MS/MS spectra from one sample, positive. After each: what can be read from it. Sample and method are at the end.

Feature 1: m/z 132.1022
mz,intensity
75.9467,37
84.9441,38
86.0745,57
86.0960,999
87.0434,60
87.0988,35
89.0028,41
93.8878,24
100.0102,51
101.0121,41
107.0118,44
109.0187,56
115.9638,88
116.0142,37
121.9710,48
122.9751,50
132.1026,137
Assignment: C6H14NO2+; most likely C6H13NO2 as [M+H]+. No structure assigned. Likely class: Carboxylic acids and derivatives. This scan alone may not settle the call. Retention time: 7.9 min.
Peak formulas, by exact mass: 132.1026: C6H14NO2+ (precursor) | 87.0434: C4H7O2+ loss of C2H7N | 86.0960: C5H12N+ loss of CH2O2

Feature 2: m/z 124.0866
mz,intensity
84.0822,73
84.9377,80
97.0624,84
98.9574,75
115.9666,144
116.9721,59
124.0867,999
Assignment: Best ion formula, uncertain: C6H10N3+. This scan alone may not settle the call. Retention time: 7.9 min.

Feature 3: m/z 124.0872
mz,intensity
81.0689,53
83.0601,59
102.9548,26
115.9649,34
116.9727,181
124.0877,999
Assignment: Composition C6H10N3+; not identified further. This scan alone may not settle the call. Retention time: 8.0 min.

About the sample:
Organism: Homo sapiens
Acquired on: maXis
Preparation in this study: Stool extracted with ethanol/methanol, injected in 50% MeOH, C18 reversed-phase UHPLC, Bruker maXis Impact, positive-mode LC-MS/MS.
Extract: ethanol extraction
Recent antibiotic use: <6 months
Material: stool
Clinical group: rotavirus vaccine non-responder
Title: CMI - UVA Fecal Metabolomics 10.11.2018
MassIVE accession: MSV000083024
